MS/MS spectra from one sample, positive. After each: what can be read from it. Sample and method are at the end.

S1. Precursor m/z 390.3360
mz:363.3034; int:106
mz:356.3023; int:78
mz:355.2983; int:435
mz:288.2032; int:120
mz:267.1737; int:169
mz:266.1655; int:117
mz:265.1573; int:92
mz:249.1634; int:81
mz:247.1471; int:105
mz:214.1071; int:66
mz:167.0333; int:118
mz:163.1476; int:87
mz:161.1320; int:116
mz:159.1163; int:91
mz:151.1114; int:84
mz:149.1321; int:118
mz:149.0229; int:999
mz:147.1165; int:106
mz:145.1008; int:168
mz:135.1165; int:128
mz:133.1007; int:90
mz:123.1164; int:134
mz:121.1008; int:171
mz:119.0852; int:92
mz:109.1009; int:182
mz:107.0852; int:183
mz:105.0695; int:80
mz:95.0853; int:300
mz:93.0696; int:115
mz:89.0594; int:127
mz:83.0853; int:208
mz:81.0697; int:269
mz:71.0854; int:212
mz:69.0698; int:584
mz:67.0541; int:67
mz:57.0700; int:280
Likely formula C25H40O2 ([M+NH4]+, ion C25H44NO2+). Confidence 0.78. Retention 8.2 min.
Annotated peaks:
355.2983: C25H39O+ (loss of H2O + NH3)
163.1476: C12H19+
161.1320: C12H17+
159.1163: C12H15+
151.1114: C10H15O+
149.1321: C11H17+
147.1165: C11H15+
145.1008: C11H13+
135.1165: C10H15+
133.1007: C10H13+
123.1164: C9H15+
119.0852: C9H11+
109.1009: C8H13+
107.0852: C8H11+
105.0695: C8H9+
95.0853: C7H11+
93.0696: C7H9+
83.0853: C6H11+
81.0697: C6H9+
71.0854: C5H11+
69.0698: C5H9+
67.0541: C5H7+
57.0700: C4H9+

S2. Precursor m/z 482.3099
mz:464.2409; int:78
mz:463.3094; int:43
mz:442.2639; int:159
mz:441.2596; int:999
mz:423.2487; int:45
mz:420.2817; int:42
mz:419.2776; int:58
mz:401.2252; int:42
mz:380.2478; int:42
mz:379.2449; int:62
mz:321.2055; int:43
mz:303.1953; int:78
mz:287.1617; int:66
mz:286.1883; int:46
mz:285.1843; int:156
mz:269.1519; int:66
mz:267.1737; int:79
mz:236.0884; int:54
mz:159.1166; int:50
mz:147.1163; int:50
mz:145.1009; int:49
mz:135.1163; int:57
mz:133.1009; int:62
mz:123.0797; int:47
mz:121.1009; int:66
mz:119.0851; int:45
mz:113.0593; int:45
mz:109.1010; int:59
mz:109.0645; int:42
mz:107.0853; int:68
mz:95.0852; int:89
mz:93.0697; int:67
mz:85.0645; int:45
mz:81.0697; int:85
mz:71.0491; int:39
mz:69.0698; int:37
Composition C26H44NO7+; not identified further. This scan alone may not settle the call. Retention 5.0 min.

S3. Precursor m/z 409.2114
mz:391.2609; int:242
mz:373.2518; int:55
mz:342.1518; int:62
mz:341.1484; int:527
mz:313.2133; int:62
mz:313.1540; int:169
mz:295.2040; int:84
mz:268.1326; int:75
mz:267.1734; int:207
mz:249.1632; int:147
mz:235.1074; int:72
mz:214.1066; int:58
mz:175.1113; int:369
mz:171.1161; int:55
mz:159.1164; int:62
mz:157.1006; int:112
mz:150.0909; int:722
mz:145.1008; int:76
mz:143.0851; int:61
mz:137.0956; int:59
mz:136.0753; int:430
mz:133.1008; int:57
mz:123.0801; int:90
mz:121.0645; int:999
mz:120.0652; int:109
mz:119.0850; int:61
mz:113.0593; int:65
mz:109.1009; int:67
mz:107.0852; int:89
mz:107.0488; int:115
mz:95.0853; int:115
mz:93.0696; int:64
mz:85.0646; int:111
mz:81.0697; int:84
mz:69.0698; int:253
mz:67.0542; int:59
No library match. Tentative formulas, best first: C24H29N2O4+, score 0.32. Mass differences fit C5H8 to 341.1484. Fragments with one fitting formula: 171.1161 C13H15+, 159.1164 C12H15+, 157.1006 C12H13+, 150.0909 C9H12NO+, 145.1008 C11H13+, 143.0851 C11H11+, 137.0956 C9H13O+, 136.0753 C8H10NO+, 133.1008 C10H13+, 123.0801 C8H11O+, 121.0645 C8H9O+, 120.0652 C4H10NO3+, 119.0850 C9H11+, 113.0593 C6H9O2+, 109.1009 C8H13+, 107.0852 C8H11+, 107.0488 C7H7O+, 95.0853 C7H11+, 93.0696 C7H9+, 85.0646 C5H9O+, 81.0697 C6H9+, 69.0698 C5H9+, 67.0542 C5H7+. Commonly read as 136.0753 (tyrosine immonium), though other structures fit. Retention 5.1 min.

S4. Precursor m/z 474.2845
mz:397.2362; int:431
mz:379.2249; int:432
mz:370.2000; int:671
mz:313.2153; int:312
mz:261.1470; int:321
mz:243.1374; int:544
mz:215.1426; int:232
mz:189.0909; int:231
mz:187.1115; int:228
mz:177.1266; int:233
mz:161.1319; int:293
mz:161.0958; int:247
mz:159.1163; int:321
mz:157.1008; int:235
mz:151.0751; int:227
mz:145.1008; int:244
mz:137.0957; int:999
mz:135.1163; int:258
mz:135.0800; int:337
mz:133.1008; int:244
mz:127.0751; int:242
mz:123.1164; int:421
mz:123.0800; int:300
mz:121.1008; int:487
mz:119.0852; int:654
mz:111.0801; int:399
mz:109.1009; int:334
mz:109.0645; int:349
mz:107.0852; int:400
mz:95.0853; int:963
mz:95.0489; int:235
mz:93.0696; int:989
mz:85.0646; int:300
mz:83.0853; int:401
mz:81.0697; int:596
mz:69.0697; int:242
Ion formula probably C27H40NO6+. Another ion of the same compound would help confirm this. Confidence 0.81. Retention 5.7 min.
Annotated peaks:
397.2362: C25H33O4+ (loss of C2H7NO2)
379.2249: C25H31O3+ (loss of C2H9NO3)
370.2000: C22H28NO4+
313.2153: C21H29O2+
261.1470: C16H21O3+
243.1374: C16H19O2+
215.1426: C15H19O+
189.0909: C12H13O2+
187.1115: C13H15O+
177.1266: C12H17O+
161.1319: C12H17+
161.0958: C11H13O+
159.1163: C12H15+
157.1008: C12H13+
151.0751: C9H11O2+
145.1008: C11H13+
137.0957: C9H13O+
135.1163: C10H15+
135.0800: C9H11O+
133.1008: C10H13+
127.0751: C7H11O2+
123.1164: C9H15+
123.0800: C8H11O+
119.0852: C9H11+
111.0801: C7H11O+
109.1009: C8H13+
109.0645: C7H9O+
107.0852: C8H11+
95.0853: C7H11+
95.0489: C6H7O+
93.0696: C7H9+
85.0646: C5H9O+
83.0853: C6H11+
81.0697: C6H9+
69.0697: C5H9+

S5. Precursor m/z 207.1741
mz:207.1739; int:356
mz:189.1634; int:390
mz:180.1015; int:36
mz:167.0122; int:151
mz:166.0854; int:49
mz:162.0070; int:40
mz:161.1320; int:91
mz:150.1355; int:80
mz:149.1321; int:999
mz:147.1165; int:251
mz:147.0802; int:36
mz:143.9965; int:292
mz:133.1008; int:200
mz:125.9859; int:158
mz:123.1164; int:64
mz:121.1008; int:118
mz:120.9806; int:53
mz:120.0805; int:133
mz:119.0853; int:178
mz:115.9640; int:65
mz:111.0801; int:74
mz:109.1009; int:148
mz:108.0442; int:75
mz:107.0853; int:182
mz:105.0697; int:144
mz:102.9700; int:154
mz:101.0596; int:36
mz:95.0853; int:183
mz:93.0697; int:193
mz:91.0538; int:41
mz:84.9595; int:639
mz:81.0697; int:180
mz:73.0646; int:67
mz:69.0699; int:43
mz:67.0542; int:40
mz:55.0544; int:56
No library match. No formula scored well. Mass differences fit H2O to 189.1634. Fragments with one fitting formula: 161.1320 C12H17+, 149.1321 C11H17+, 147.1165 C11H15+, 133.1008 C10H13+, 123.1164 C9H15+, 119.0853 C9H11+, 111.0801 C7H11O+, 109.1009 C8H13+, 107.0853 C8H11+, 105.0697 C8H9+, 95.0853 C7H11+, 93.0697 C7H9+, 81.0697 C6H9+, 73.0646 C4H9O+, 55.0544 C4H7+. Retention 7.7 min.

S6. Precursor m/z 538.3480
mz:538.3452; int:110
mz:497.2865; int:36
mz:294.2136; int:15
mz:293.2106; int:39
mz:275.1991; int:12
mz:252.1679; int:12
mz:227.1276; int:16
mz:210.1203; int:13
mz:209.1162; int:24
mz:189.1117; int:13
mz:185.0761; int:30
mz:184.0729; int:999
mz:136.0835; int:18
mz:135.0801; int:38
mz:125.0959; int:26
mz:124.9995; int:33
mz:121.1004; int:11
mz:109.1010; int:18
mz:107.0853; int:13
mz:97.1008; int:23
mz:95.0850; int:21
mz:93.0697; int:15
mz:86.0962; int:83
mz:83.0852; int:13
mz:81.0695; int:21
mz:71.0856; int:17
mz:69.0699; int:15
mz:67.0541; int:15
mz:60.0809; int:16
Ion formula probably C26H53NO8P+. This spectrum alone may not be enough to confirm it. Confidence 0.56. Retention 6.8 min.
Annotated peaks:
538.3452: C26H53NO8P+ (precursor)
184.0729: C5H15NO4P+
86.0962: C5H12N+

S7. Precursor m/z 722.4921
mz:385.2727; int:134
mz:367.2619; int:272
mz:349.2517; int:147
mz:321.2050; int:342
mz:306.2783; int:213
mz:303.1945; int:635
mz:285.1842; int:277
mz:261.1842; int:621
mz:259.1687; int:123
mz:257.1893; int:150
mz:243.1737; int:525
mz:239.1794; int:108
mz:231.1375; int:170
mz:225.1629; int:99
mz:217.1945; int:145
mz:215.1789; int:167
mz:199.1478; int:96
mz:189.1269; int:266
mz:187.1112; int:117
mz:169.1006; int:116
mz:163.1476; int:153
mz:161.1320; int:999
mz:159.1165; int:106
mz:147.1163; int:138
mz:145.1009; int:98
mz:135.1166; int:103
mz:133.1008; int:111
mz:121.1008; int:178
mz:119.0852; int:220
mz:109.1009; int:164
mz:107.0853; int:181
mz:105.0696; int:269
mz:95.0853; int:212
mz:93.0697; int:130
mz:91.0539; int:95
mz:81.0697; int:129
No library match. Tentative formulas, best first: C37H73NO10P+, score 0.23. Fragments with one fitting formula: 169.1006 C13H13+, 163.1476 C12H19+, 161.1320 C12H17+, 159.1165 C12H15+, 147.1163 C11H15+, 145.1009 C11H13+, 135.1166 C10H15+, 133.1008 C10H13+, 119.0852 C9H11+, 109.1009 C8H13+, 107.0853 C8H11+, 105.0696 C8H9+, 95.0853 C7H11+, 93.0697 C7H9+, 91.0539 C7H7+, 81.0697 C6H9+. Retention 8.5 min.

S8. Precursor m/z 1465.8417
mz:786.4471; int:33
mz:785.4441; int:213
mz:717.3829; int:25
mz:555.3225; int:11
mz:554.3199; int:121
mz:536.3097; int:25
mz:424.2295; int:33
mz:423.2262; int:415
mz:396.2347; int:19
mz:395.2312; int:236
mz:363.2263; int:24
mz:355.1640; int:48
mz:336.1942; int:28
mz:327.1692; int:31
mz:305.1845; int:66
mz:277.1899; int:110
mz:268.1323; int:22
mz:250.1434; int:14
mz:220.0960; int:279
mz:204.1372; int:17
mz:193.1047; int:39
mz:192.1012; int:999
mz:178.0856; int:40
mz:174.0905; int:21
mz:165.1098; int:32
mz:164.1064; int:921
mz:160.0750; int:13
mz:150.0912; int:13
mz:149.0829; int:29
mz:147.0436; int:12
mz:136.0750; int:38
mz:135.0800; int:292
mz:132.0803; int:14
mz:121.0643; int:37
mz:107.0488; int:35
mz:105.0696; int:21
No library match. No formula scored well. Fragments with one fitting formula: 164.1064 C10H14NO+, 135.0800 C9H11O+. Retention 6.4 min.

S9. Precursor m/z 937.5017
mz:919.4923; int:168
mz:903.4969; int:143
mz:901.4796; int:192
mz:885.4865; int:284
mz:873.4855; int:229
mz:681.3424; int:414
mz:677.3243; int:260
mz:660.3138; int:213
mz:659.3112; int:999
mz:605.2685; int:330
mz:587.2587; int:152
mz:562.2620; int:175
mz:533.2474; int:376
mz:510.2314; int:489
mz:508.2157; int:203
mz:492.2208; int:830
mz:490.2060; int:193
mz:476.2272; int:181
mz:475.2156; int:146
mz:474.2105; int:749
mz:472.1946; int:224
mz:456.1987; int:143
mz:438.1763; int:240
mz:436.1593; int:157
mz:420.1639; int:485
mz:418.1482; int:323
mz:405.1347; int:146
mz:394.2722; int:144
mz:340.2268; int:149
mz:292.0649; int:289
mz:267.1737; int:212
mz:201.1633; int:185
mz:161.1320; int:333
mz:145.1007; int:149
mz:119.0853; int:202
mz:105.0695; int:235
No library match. No formula scored well. Mass differences fit H2O to 919.4923, 2 H2O to 901.4796, CH2O2 + H2O to 873.4855. Fragments with one fitting formula: 161.1320 C12H17+, 145.1007 C11H13+, 119.0853 C9H11+, 105.0695 C8H9+. Retention 9.8 min.

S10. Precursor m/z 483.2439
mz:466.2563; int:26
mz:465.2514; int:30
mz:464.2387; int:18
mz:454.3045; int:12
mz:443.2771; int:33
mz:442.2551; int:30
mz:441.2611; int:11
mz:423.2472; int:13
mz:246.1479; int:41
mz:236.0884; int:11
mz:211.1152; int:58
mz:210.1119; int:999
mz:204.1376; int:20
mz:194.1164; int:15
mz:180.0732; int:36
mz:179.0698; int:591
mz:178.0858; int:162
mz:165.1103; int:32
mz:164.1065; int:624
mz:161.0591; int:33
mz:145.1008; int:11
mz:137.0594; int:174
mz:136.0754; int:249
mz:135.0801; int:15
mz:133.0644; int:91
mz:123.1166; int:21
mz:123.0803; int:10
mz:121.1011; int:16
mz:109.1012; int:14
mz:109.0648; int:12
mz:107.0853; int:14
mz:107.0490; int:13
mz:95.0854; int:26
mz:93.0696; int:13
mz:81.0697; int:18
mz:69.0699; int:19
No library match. No formula scored well. Fragments with one fitting formula: 164.1065 C10H14NO+, 136.0754 C8H10NO+. Commonly read as 136.0754 (tyrosine immonium), though other structures fit. Retention 5.5 min.

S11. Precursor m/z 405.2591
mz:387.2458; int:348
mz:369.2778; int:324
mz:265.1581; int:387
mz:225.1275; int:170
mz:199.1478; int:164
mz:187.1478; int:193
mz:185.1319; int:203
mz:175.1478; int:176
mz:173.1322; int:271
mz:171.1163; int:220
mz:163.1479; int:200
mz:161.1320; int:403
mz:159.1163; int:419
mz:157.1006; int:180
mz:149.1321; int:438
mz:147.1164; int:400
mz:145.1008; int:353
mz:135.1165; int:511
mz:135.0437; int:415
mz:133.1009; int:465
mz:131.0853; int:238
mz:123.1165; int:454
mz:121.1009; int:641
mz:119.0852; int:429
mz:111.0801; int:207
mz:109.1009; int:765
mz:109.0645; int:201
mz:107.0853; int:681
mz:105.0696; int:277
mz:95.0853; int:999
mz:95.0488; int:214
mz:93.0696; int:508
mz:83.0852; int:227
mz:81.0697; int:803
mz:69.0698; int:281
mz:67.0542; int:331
Likely formula C22H38O5 ([M+Na]+, ion C22H38NaO5+). Likely class: Prenol lipids. This scan alone may not settle the call. Confidence 0.87. Retention 5.4 min.
Annotated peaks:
199.1478: C15H19+
187.1478: C14H19+
185.1319: C14H17+
175.1478: C13H19+
173.1322: C13H17+
171.1163: C13H15+
163.1479: C12H19+
161.1320: C12H17+
159.1163: C12H15+
157.1006: C12H13+
149.1321: C11H17+
147.1164: C11H15+
145.1008: C11H13+
135.1165: C10H15+
135.0437: C8H7O2+
133.1009: C10H13+
131.0853: C10H11+
123.1165: C9H15+
119.0852: C9H11+
111.0801: C7H11O+
109.1009: C8H13+
109.0645: C7H9O+
107.0853: C8H11+
105.0696: C8H9+
95.0853: C7H11+
95.0488: C6H7O+
93.0696: C7H9+
83.0852: C6H11+
81.0697: C6H9+
69.0698: C5H9+
67.0542: C5H7+

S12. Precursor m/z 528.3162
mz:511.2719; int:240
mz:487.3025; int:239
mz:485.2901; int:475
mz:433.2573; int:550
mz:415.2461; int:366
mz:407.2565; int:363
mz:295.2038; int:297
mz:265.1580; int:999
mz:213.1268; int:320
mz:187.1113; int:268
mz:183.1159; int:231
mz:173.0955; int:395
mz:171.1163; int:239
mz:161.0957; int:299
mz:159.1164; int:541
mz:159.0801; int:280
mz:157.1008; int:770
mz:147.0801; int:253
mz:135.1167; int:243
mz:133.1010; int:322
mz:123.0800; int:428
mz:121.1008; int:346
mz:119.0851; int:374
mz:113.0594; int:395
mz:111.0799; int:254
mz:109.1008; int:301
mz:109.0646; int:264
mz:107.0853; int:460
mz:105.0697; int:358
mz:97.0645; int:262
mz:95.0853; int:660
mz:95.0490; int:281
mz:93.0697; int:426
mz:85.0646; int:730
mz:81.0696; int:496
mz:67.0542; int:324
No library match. Tentative formulas, best first: C27H46NO9+, score 0.35. Fragments with one fitting formula: 171.1163 C13H15+, 159.1164 C12H15+, 157.1008 C12H13+, 135.1167 C10H15+, 133.1010 C10H13+, 123.0800 C8H11O+, 119.0851 C9H11+, 113.0594 C6H9O2+, 111.0799 C7H11O+, 109.1008 C8H13+, 109.0646 C7H9O+, 107.0853 C8H11+, 105.0697 C8H9+, 97.0645 C6H9O+, 95.0853 C7H11+, 95.0490 C6H7O+, 93.0697 C7H9+, 85.0646 C5H9O+, 81.0696 C6H9+, 67.0542 C5H7+. Retention 5.0 min.

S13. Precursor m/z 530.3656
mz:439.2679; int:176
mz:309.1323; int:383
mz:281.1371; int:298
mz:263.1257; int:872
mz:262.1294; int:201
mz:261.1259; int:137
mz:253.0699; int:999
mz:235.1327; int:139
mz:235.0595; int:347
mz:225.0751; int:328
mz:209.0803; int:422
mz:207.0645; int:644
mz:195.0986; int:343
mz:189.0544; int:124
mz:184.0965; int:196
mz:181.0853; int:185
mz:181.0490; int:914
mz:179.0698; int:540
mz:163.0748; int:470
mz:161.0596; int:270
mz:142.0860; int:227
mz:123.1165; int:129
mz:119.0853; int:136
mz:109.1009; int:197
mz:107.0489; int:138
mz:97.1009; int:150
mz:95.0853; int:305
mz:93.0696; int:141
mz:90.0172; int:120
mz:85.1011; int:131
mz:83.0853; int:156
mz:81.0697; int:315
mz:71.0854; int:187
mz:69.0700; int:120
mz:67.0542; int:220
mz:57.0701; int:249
Ion formula probably C28H52NO8+. Confidence 0.85. Retention 8.8 min.
Annotated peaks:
281.1371: C15H21O5+
261.1259: C19H17O+
253.0699: C12H13O6+
235.1327: C14H19O3+
235.0595: C12H11O5+
225.0751: C11H13O5+
209.0803: C11H13O4+
207.0645: C11H11O4+
189.0544: C11H9O3+
184.0965: C9H14NO3+
181.0853: C10H13O3+
181.0490: C9H9O4+
179.0698: C10H11O3+
163.0748: C10H11O2+
161.0596: C10H9O2+
123.1165: C9H15+
119.0853: C9H11+
109.1009: C8H13+
107.0489: C7H7O+
97.1009: C7H13+
95.0853: C7H11+
93.0696: C7H9+
85.1011: C6H13+
83.0853: C6H11+
81.0697: C6H9+
71.0854: C5H11+
69.0700: C5H9+
67.0542: C5H7+
57.0701: C4H9+

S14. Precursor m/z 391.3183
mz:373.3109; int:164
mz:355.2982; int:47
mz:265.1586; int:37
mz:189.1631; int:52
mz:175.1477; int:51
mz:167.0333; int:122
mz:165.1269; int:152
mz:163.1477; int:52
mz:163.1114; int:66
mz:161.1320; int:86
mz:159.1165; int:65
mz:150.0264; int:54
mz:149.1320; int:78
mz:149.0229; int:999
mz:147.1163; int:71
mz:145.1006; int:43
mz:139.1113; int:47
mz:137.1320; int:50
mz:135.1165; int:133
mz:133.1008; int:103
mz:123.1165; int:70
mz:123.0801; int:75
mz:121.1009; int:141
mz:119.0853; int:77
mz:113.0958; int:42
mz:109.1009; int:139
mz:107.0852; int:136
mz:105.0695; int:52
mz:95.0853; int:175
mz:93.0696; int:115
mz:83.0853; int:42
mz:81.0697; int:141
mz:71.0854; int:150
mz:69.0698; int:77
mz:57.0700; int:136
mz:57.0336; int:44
Composition C25H43O3+; not identified further. Confidence 0.99. Retention 7.1 min.
Annotated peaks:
355.2982: C25H39O+ (loss of 2 H2O)
189.1631: C14H21+
175.1477: C13H19+
165.1269: C11H17O+
163.1477: C12H19+
163.1114: C11H15O+
161.1320: C12H17+
159.1165: C12H15+
149.1320: C11H17+
147.1163: C11H15+
145.1006: C11H13+
139.1113: C9H15O+
137.1320: C10H17+
135.1165: C10H15+
133.1008: C10H13+
123.1165: C9H15+
123.0801: C8H11O+
119.0853: C9H11+
113.0958: C7H13O+
109.1009: C8H13+
107.0852: C8H11+
105.0695: C8H9+
95.0853: C7H11+
93.0696: C7H9+
83.0853: C6H11+
81.0697: C6H9+
71.0854: C5H11+
69.0698: C5H9+
57.0700: C4H9+
57.0336: C3H5O+

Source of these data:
Species: Alternaria
Instrument: Q Exactive
Preparation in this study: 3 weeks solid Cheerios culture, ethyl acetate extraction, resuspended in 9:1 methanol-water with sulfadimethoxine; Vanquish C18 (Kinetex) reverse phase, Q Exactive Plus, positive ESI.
This injection: material: fungal culture extract; method: C18 reverse phase, positive ESI, Q Exactive; extract: ethyl acetate; time: 3 weeks
Title: Chemical and Genetic Fungal Diversity
Keywords: LCMS, ALTERNARIA
